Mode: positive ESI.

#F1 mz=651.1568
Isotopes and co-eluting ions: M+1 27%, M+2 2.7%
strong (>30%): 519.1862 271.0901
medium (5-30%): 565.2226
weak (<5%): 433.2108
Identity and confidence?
Ion formula C29H31O17+; adduct and structure open. This scan alone may not settle the call. Some main peaks are unassigned, so the spectrum may be mixed. Retention time: 3204 s. Energy setting: 35.

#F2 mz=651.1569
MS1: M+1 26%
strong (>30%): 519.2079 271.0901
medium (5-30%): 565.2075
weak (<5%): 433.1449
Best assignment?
Ion formula C29H31O17+; adduct and structure open. This scan alone may not settle the call. Some main peaks are unassigned, so the spectrum may be mixed. Retention time: 3320 s. Energy setting: 35.

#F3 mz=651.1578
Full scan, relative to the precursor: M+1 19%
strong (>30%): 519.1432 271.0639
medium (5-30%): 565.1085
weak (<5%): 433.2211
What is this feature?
Ion formula C29H31O17+; adduct and structure open. This scan alone may not settle the call. Retention time: 3477 s. Energy setting: 35.

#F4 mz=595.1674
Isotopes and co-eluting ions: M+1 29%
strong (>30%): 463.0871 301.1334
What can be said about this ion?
Ion formula C27H31O15+; adduct and structure open. This scan alone may not settle the call. Some main peaks are unassigned, so the spectrum may be mixed. Retention time: 2746 s. Energy setting: 35.

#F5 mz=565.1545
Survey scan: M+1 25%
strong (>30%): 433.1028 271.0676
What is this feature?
Tentative composition C26H29O14+. This scan alone may not settle the call. Retention time: 2735 s. Energy setting: 35.

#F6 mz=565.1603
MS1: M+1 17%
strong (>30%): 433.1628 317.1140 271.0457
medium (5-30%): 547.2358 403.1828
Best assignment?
Formula candidates: C32H25N2O8+ (71% of fragment height). Retention time: 2904 s. Energy setting: 35.

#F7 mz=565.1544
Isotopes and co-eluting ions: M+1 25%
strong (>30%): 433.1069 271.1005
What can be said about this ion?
Ion formula C26H29O14+; adduct and structure open. This scan alone may not settle the call. Retention time: 2740 s. Energy setting: 35.

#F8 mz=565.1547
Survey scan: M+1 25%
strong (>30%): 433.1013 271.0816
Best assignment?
Tentative composition C26H29O14+. This scan alone may not settle the call. Retention time: 2738 s. Energy setting: 35.
Possible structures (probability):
- Apiin, O=c1cc(-c2ccc(O)cc2)oc2cc(OC3OC(CO)C(O)C(O)C3OC3OCC(O)(CO)C3O)cc(O)c12 as [M+H]+: 0.21
- Pelargonidin 3-lathyroside, OCC1OC(Oc2cc3c(O)cc(O)cc3[o+]c2-c2ccc(O)cc2)C(OC2OCC(O)C(O)C2O)C(O)C1O as [M]+: 0.05
- something else: 0.74

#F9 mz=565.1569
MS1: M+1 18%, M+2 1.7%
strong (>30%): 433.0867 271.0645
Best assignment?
Formula candidates: C18H35N2O14P2+ (61% of fragment height). Retention time: 3173 s. Energy setting: 35.

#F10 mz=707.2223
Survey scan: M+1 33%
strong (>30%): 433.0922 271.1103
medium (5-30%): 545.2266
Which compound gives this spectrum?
Formula candidates: C25H40N4NaO18+ (96% of fragment height). Retention time: 3006 s. Energy setting: 35.

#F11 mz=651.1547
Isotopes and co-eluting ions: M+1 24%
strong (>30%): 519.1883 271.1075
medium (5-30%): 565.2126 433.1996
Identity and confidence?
Tentative composition C29H31O17+. This scan alone may not settle the call. Some main peaks are unassigned, so the spectrum may be mixed. Retention time: 2866 s. Energy setting: 35.

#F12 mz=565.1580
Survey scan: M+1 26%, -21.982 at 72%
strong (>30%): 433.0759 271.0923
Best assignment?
Tentative composition C26H29O14+. This scan alone may not settle the call. Some main peaks are unassigned, so the spectrum may be mixed. Retention time: 2817 s. Energy setting: 35.

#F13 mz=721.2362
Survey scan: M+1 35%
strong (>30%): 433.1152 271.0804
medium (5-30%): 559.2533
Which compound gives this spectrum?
Tentative composition C34H41O17+. This scan alone may not settle the call. Retention time: 3107 s. Energy setting: 35.

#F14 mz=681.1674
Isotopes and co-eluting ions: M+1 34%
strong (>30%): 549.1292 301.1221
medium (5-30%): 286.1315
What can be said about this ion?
Tentative composition C30H33O18+. This scan alone may not settle the call. Retention time: 2934 s. Energy setting: 35.
Possible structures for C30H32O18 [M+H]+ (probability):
- Chrysoeriol 7-O-(6''-malonyl-apiosyl-glucoside), COc1cc(-c2cc(=O)c3c(O)cc(OC4OC(COC(=O)CC(=O)O)C(O)C(O)C4OC4OCC(O)(CO)C4O)cc3o2)ccc1O: 0.11
- COC(=O)C1OC(OC2C(Oc3cc(O)c4c(=O)cc(-c5ccc(OC)c(O)c5)oc4c3)OC(C(=O)OC)C(O)C2O)C(O)C(O)C1O: 0.03
- something else: 0.86

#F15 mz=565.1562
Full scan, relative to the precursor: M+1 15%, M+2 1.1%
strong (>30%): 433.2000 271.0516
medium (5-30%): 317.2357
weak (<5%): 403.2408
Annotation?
Tentative composition C26H29O14+. This scan alone may not settle the call. Retention time: 3015 s. Energy setting: 35.

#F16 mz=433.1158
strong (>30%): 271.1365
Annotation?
Formula candidates: C18H25O10S+ (70% of fragment height). Retention time: 2847 s. Energy setting: 35.

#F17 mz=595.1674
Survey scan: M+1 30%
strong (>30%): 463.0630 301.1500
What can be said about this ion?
Ion formula C27H31O15+; adduct and structure open. This scan alone may not settle the call. Retention time: 2773 s. Energy setting: 35.

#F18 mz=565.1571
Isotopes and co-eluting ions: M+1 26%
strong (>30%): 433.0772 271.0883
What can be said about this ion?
Tentative composition C26H29O14+. This scan alone may not settle the call. Some main peaks are unassigned, so the spectrum may be mixed. Retention time: 2792 s. Energy setting: 35.

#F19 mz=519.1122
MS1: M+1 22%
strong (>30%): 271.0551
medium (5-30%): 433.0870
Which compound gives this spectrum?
Tentative composition C24H23O13+. This scan alone may not settle the call. Retention time: 3001 s. Energy setting: 35.
Possible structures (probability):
- Pelargonidin 3-O-(6-O-malonyl-glucoside), O=C(O)CC(=O)OCC1OC(Oc2cc3c(O)cc(O)cc3[o+]c2-c2ccc(O)cc2)C(O)C(O)C1O as [M]+: 0.07
- Malonylgenistin, O=C(O)CC(=O)OCC1OC(Oc2cc(O)c3c(=O)c(-c4ccc(O)cc4)coc3c2)C(O)C(O)C1O as [M+H]+: 0.03
- something else: 0.90

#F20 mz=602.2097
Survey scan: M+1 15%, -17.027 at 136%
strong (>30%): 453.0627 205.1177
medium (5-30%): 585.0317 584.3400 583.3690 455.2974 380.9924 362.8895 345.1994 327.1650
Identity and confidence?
Formula candidates: C34H31F3N3O2S+ (54% of fragment height). Retention time: 3183 s. Energy setting: 35.

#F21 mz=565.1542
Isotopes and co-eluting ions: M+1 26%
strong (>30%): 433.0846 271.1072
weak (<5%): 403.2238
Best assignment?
Ion formula C26H29O14+; adduct and structure open. This scan alone may not settle the call. Some main peaks are unassigned, so the spectrum may be mixed. Retention time: 2742 s. Energy setting: 35.

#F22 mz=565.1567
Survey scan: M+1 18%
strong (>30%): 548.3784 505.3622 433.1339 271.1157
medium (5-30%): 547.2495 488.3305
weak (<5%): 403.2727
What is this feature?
Ion formula C26H29O14+; adduct and structure open. This scan alone may not settle the call. Retention time: 3240 s. Energy setting: 35.

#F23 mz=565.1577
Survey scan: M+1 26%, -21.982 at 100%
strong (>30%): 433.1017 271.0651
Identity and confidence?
Tentative composition C26H29O14+. This scan alone may not settle the call. Retention time: 2815 s. Energy setting: 35.
Possible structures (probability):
- Apiin, O=c1cc(-c2ccc(O)cc2)oc2cc(OC3OC(CO)C(O)C(O)C3OC3OCC(O)(CO)C3O)cc(O)c12 as [M+H]+: 0.21
- Pelargonidin 3-lathyroside, OCC1OC(Oc2cc3c(O)cc(O)cc3[o+]c2-c2ccc(O)cc2)C(OC2OCC(O)C(O)C2O)C(O)C1O as [M]+: 0.04
- something else: 0.75

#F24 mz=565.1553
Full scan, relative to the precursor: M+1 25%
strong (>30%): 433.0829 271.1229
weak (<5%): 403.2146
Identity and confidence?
Tentative composition C26H29O14+. This scan alone may not settle the call. Some main peaks are unassigned, so the spectrum may be mixed. Retention time: 2718 s. Energy setting: 35.

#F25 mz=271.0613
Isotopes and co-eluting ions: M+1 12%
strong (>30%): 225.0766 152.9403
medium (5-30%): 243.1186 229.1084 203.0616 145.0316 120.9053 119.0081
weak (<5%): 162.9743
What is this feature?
Tentative composition C15H11O5+. This scan alone may not settle the call. Retention time: 2994 s. Energy setting: 35.

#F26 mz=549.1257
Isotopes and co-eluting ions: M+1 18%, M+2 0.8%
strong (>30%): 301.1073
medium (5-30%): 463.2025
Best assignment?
Formula candidates: C25H25O14+ (57% of fragment height). Retention time: 3073 s. Energy setting: 35.

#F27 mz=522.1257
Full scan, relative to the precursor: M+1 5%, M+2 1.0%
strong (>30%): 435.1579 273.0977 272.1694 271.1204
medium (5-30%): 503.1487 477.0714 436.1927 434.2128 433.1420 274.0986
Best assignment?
Formula candidates: C30H21FN3O3S+ (76% of fragment height). Retention time: 2995 s. Energy setting: 35.

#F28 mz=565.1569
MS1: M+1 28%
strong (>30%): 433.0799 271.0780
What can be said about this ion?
Tentative composition C26H29O14+. This scan alone may not settle the call. Retention time: 2763 s. Energy setting: 35.

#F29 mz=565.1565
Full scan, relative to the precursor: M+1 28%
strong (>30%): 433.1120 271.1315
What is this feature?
Tentative composition C26H29O14+. This scan alone may not settle the call. Retention time: 2766 s. Energy setting: 35.

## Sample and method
Listed for the study as a whole: Petroselinum crispum, blank sample
Acquired on: LTQ-FT (Thermo Fisher Scientific)
Run details: organism: Petroselinum crispum; cultivar: Paramount; tissue: root; treatment: cultivation shelf grown, 34S labeled
Title: LC-MS analysis of parsley
Repository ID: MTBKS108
